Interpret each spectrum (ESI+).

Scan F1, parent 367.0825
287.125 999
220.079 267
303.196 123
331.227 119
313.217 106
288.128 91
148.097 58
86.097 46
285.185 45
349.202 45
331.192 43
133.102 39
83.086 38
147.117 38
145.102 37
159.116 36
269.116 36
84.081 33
Tentative composition C15H20NaO7S+. It comes off at 3.5 min.
Assigned peaks: m/z 287.125 C15H20NaO4+ (loss of SO3)

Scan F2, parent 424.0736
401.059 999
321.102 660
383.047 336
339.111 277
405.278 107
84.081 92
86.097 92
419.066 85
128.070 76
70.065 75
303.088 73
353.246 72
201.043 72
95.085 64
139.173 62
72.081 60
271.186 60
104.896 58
Small ions: 95.085 C7H11+, 86.097 C5H12N+, 84.081 C5H10N+, 72.081 C4H10N+, 70.065 C4H8N+. No formula scored well. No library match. It comes off at 3.5 min.

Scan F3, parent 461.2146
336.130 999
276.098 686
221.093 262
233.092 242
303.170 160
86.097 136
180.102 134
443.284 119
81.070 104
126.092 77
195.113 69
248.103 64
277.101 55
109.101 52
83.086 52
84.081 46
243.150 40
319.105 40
Small ions: 126.092 C7H12NO+, 109.101 C8H13+, 86.097 C5H12N+, 83.086 C6H11+, 81.070 C6H9+. No formula scored well. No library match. It comes off at 3.6 min.

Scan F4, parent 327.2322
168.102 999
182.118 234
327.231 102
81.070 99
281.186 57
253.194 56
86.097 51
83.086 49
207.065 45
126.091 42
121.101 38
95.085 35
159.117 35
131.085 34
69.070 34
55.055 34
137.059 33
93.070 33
Tentative composition C22H31O2+. Much of the strong signal is not assigned to this ion. It comes off at 3.6 min.

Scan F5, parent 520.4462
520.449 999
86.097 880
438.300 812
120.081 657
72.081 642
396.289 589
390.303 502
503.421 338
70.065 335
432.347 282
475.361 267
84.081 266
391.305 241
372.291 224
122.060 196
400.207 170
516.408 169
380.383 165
Composition C31H58N3O3+; not identified further. A better scan would help confirm this. It comes off at 3.7 min.
Assigned peaks: m/z 520.449 precursor; m/z 503.421 C31H55N2O3+ (loss of NH3); m/z 432.347 C27H46NO3+ (loss of C4H12N2); m/z 122.060 C7H8NO+; m/z 120.081 C8H10N+; m/z 86.097 C5H12N+; m/z 84.081 C5H10N+; m/z 72.081 C4H10N+; m/z 70.065 C4H8N+

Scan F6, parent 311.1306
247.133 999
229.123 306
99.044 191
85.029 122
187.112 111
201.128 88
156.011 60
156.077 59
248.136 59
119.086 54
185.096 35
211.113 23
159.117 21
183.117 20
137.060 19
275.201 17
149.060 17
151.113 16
Formula candidates: C16H23O4S+, score 0.55. The first would be C16H22O4S as [M+H]+. Assuming C16H23O4S+: fragments: 247.133 C15H19O3+, 229.123 C15H17O2+, 201.128 C14H17O+, 187.112 C13H15O+, 119.086 C9H11+, 99.044 C5H7O2+, 85.029 C4H5O2+. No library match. It comes off at 3.9 min.

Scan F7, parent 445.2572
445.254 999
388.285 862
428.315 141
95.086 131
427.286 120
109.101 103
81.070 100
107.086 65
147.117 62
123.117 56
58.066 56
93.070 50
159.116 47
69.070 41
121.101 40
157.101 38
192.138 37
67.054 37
Small ions: 159.116 C12H15+, 147.117 C11H15+, 123.117 C9H15+, 109.101 C8H13+, 107.086 C8H11+, 95.086 C7H11+, 93.070 C7H9+, 81.070 C6H9+, 58.066 C3H8N+. No formula scored well. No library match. It comes off at 4.2 min.

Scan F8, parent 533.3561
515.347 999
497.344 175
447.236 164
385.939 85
Tentative composition C28H50N2NaO6+. It comes off at 4.5 min.
Assigned peaks: m/z 515.347 C28H48N2NaO5+ (loss of H2O)

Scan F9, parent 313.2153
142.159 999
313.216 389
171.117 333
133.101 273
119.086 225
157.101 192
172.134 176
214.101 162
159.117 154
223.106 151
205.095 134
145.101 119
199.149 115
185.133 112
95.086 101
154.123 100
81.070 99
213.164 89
Tentative composition C21H29O2+. It comes off at 4.5 min.

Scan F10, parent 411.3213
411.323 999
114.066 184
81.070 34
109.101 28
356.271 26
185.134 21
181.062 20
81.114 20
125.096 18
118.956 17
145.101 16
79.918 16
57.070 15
Small ions: 145.101 C11H13+, 114.066 C4H8N3O+, 109.101 C8H13+, 81.070 C6H9+, 57.070 C4H9+. No formula scored well. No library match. It comes off at 4.7 min.

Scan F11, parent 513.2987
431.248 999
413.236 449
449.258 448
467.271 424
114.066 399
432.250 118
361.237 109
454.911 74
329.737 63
Tentative composition C29H46KO5+. Another ion of the same compound would help confirm this. Much of the strong signal is not assigned to this ion. It comes off at 5.3 min.

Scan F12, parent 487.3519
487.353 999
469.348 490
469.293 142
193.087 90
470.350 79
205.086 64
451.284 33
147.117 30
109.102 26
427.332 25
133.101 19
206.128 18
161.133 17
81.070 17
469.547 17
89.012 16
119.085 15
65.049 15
Small ions: 147.117 C11H15+, 109.102 C8H13+. No formula scored well. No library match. It comes off at 5.6 min.

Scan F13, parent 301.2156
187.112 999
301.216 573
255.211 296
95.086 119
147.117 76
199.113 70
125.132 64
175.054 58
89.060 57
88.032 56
Likely dehydroabietic acid, CC(C)c1ccc2c(c1)CCC1C(C)(C(=O)O)CCCC21C (C20H28O2, [M+H]+). Class: Prenol lipids. It comes off at 6.1 min.
Possible structures for C20H28O2 [M+H]+ (probability): dehydroabietic acid, CC(C)c1ccc2c(c1)CCC1C(C)(C(=O)O)CCCC21C: 0.75; CC(C)c1ccc2c(c1)CC(O)C1C(C)(C=O)CCCC21C: 0.04; 7-oxodehydroabietinol, CC(C)c1ccc2c(c1)C(=O)CC1C(C)(CO)CCCC21C: 0.04; CC(C)(O)c1ccc2c(c1)CCC1C(C)(C=O)CCCC21C: 0.03; something else: 0.14
Assigned peaks: m/z 301.216 precursor; m/z 255.211 C19H27+ (loss of CH2O2); m/z 199.113 C14H15O+; m/z 187.112 C13H15O+; m/z 147.117 C11H15+; m/z 125.132 C9H17+; m/z 95.086 C7H11+

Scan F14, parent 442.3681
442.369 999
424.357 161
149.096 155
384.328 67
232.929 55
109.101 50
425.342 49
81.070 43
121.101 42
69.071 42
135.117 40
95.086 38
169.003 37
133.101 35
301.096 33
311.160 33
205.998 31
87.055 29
Tentative composition C29H48NO2+. It comes off at 6.5 min.
Possible structures for C29H47NO2 [M+H]+ (probability): CC1CCC2(C)CCC3(C)C(=CC(=O)C4C5(C)CCC(O)C(C)(N)C5CCC43C)C2C1C: 0.12; something else: 0.88
Assigned peaks: m/z 442.369 precursor; m/z 425.342 C29H45O2+ (loss of NH3); m/z 424.357 C29H46NO+ (loss of H2O); m/z 149.096 C10H13O+; m/z 135.117 C10H15+; m/z 133.101 C10H13+; m/z 121.101 C9H13+; m/z 109.101 C8H13+; m/z 95.086 C7H11+; m/z 81.070 C6H9+; m/z 69.071 C5H9+

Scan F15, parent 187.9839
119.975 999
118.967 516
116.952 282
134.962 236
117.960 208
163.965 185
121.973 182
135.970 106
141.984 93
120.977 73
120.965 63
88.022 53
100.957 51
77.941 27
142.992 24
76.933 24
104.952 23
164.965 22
Reads as inorganic or metal-containing ion. It comes off at 7.5 min.

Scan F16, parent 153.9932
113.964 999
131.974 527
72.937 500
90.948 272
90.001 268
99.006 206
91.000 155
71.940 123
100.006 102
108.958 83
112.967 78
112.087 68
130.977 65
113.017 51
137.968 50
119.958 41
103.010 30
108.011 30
Reads as inorganic or metal-containing ion. It comes off at 7.9 min.

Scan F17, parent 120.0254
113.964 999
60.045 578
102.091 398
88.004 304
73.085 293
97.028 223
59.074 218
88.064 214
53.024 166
No formula scored well. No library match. It comes off at 8.4 min.

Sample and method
Sample origin: Rattus norvegicus
Mass spectrometer: maXis
Preparation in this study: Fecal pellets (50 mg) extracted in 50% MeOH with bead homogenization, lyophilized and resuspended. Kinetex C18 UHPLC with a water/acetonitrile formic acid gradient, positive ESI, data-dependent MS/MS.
Material: feces
Method: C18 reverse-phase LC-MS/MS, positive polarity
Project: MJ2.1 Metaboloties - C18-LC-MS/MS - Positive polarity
